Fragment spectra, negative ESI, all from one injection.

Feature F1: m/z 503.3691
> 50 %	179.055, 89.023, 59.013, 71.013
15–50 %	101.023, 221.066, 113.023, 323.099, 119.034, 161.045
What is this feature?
No annotation. The spectrum may be mixed. Elutes at 1.6 min. CE 40.

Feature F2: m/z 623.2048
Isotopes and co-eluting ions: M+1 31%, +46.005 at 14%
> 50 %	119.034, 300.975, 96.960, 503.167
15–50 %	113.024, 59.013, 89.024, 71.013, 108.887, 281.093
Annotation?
Unassigned. Elutes at 1.6 min. CE 40.

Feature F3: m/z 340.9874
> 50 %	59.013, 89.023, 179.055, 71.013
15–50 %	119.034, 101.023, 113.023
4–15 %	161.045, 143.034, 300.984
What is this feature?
No annotation. The spectrum may be mixed. Elutes at 1.6 min. CE 40.

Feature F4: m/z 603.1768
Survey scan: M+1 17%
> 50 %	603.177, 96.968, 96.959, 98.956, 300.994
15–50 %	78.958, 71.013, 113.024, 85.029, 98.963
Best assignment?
No confident match or formula. Elutes at 1.7 min. CE 40.

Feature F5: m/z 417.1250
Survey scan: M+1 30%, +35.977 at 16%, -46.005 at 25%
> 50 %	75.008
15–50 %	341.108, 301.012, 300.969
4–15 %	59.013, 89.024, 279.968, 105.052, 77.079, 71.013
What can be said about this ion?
Ion formula probably C14H25O14-. This scan alone may not settle the call. Confidence 0.70. Elutes at 1.7 min. CE 40.
Peaks: 89.024 = C3H5O3- | 75.008 = C2H3O3- | 71.013 = C3H3O2- | 59.013 = C2H3O2-

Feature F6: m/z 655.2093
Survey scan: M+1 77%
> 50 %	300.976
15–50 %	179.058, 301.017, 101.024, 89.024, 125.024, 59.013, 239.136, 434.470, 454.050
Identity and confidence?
Not annotated. Elutes at 1.7 min. CE 40.

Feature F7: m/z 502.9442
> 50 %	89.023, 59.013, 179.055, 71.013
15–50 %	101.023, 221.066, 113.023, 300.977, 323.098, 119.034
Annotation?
Unknown. The spectrum may be mixed. Elutes at 1.7 min. CE 40.

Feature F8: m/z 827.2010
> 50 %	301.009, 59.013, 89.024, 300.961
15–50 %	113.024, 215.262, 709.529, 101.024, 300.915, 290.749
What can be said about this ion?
Unknown. The spectrum may be mixed. Elutes at 1.7 min. CE 40.

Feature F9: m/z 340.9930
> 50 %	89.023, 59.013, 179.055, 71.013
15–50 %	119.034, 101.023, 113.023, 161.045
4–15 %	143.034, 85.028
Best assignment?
Not annotated. The spectrum may be mixed. Elutes at 1.7 min. CE 40.

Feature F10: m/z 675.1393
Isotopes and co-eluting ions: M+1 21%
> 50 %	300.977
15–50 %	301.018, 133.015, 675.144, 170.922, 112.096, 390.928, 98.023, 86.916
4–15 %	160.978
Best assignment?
Ranked ion formulas (unconfirmed): C21H32N4O19P- (72% of fragment height). The first would be C21H33N4O19P as [M-H]-. If C21H32N4O19P-: peaks explained: 390.928 C6H4N2O16P-, 300.977 C5H5N2O13-, 98.023 C4H4NO2-. Elutes at 1.7 min. CE 40.

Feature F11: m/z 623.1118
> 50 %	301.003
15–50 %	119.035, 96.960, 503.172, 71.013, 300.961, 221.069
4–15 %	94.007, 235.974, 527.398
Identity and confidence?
No annotation. The spectrum may be mixed. Elutes at 1.7 min. CE 40.

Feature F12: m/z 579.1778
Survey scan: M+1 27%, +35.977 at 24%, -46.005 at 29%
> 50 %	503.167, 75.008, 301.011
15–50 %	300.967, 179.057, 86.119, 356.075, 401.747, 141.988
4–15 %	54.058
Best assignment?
Ion formula probably C20H35O19-. This scan alone may not settle the call. Elutes at 1.7 min. CE 40.

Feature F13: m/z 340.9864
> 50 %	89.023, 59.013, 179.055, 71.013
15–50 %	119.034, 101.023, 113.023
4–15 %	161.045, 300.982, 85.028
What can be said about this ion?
No annotation. The spectrum may be mixed. Elutes at 1.7 min. CE 40.

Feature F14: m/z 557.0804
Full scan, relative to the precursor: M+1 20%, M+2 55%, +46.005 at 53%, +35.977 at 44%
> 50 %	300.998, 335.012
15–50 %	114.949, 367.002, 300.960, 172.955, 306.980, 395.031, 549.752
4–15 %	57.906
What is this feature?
Likely inorganic or metal-containing ion. This scan alone may not settle the call. Confidence 0.78. Elutes at 1.7 min. CE 40.

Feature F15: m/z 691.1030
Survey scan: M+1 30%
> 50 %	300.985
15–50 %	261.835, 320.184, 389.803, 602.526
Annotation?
Likely inorganic or metal-containing ion. Confidence 0.65. Elutes at 1.7 min. CE 40.

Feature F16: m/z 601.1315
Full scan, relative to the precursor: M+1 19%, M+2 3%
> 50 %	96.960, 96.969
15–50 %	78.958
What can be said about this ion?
Likely inorganic or metal-containing ion. This scan alone may not settle the call. Confidence 0.78. Elutes at 1.7 min. CE 40.

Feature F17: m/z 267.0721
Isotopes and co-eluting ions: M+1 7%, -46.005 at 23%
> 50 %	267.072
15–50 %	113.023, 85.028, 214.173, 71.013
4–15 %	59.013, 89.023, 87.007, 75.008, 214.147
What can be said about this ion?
Mass differences fit C6H12O6 to 87.007. Elutes at 1.7 min. CE 40.

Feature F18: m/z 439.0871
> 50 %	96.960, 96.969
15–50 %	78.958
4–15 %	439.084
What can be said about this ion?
Ranked ion formulas (unconfirmed): C13H28O10PS2- (94% of fragment height). The spectrum may be mixed. Elutes at 1.7 min. CE 40.

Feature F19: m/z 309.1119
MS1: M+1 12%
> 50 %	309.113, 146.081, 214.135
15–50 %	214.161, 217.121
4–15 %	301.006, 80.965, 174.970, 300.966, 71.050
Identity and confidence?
No confident match or formula. Elutes at 1.7 min. CE 40.

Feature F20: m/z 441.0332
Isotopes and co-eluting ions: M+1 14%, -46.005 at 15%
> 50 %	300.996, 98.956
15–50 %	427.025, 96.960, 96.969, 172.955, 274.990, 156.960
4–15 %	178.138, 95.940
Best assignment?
Likely inorganic or metal-containing ion. Confidence 0.80. Elutes at 1.7 min. CE 40.

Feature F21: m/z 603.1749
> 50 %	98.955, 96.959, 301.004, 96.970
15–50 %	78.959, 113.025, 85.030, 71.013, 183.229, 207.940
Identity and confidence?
Not annotated. The spectrum may be mixed. Elutes at 1.7 min. CE 40.

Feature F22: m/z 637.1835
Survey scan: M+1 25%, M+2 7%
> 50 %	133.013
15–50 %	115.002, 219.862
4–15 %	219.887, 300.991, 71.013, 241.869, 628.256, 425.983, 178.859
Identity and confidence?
No confident match or formula. Elutes at 1.7 min. CE 40.

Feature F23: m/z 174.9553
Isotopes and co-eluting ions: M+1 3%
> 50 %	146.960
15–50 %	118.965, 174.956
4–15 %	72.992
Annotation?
Mass differences fit CO to 146.960. Elutes at 1.7 min. CE 40.

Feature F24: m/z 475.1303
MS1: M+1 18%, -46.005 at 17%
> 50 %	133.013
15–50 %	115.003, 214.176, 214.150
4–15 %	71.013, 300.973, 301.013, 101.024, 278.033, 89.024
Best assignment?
Ion formula probably C16H27O16-. This ion alone may not settle the call. Confidence 0.85. Elutes at 1.7 min. CE 40.
Peaks: 133.013 = C4H5O5- | 115.003 = C4H3O4- | 101.024 = C4H5O3- | 89.024 = C3H5O3- | 71.013 = C3H3O2-

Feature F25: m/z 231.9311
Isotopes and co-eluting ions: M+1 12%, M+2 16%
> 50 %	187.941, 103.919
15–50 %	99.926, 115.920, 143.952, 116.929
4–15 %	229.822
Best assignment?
Likely inorganic or metal-containing ion. Confidence 0.65. Elutes at 1.7 min. CE 40.

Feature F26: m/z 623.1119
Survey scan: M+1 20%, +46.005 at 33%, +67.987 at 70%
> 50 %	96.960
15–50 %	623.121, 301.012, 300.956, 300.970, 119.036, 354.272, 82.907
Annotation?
Likely inorganic or metal-containing ion. Confidence 0.65. Elutes at 1.7 min. CE 40.

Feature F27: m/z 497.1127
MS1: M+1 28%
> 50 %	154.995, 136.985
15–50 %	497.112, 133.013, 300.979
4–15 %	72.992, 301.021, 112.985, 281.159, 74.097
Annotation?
Ion formula probably C16H26NaO16-. This ion alone may not settle the call. Confidence 0.53. Elutes at 1.7 min. CE 40.
Peaks: 497.112 = C16H26NaO16- (precursor) | 281.159 = C12H25O7- | 154.995 = C4H4NaO5- | 136.985 = C4H2NaO4- | 133.013 = C4H5O5- | 112.985 = C2H2NaO4- | 72.992 = C2HO3-

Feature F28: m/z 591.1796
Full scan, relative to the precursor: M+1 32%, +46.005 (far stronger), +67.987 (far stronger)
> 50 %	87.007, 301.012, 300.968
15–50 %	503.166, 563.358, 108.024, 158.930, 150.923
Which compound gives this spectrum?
Likely formula C21H36O19 ([M-H]-, ion C21H35O19-). This scan alone may not settle the call. Confidence 0.79. Elutes at 1.8 min. CE 40.
Structure candidates for C21H36O19 [M-H]-, most likely first: 0.04 O=C(O)C1(O)CC(O)C(OC2OC(C(O)CO)C(O)C(OC3OC(CO)C(O)C(O)C3O)C2O)C(C(O)CO)O1 (in silico) | 0.04 alpha-KDN-(2->3)-Galp-(1->4)-Glcp, O=C(O)C1(OC2C(O)C(CO)OC(OC3C(CO)OC(O)C(O)C3O)C2O)CC(O)C(O)C(C(O)C(O)CO)O1 | 0.03 O=C(O)C1(OCC2OC(OC3C(CO)OC(O)C(O)C3O)C(O)C(O)C2O)CC(O)C(O)C(C(O)C(O)CO)O1 | 0.89 none of these
Peaks: 87.007 = C3H3O3-

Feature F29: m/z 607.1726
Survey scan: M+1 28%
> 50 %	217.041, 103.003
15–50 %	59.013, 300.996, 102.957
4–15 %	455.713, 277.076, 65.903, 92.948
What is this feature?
Unknown. Elutes at 1.8 min. CE 40.

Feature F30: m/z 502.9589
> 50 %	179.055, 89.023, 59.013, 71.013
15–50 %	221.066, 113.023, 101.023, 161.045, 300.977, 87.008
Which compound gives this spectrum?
Not annotated. The spectrum may be mixed. Elutes at 1.8 min. CE 40.

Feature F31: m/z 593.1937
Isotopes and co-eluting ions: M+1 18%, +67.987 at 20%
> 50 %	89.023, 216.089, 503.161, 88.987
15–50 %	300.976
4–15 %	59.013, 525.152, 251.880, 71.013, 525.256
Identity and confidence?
Ion formula probably C21H37O19-. Elutes at 1.8 min. CE 40.

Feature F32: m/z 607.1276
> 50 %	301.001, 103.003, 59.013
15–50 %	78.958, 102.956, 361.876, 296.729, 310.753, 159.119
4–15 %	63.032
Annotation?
No annotation. The spectrum may be mixed. Elutes at 1.8 min. CE 40.

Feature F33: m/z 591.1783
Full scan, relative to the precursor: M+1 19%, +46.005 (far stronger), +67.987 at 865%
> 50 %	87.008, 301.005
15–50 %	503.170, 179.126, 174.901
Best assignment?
Ion formula probably C21H35O19-. This scan alone may not settle the call. Elutes at 1.8 min. CE 40.

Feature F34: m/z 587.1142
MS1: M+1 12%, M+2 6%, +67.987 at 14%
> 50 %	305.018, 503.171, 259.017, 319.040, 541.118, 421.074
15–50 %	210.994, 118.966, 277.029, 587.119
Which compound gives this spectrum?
Not annotated. Elutes at 1.8 min. CE 40.

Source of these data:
Organism: Triticum aestivum
Instrument: Thermo Q Exactive HF-X Orbitrap
Study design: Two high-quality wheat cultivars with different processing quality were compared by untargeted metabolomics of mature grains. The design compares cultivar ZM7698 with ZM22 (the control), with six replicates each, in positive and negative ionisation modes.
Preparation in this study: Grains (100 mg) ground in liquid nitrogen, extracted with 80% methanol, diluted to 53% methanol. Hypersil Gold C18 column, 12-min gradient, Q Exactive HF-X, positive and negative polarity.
Strain: Zhengmai 7698
Extract: 80% methanol
Material: grain
Method: negative polarity, C18
Data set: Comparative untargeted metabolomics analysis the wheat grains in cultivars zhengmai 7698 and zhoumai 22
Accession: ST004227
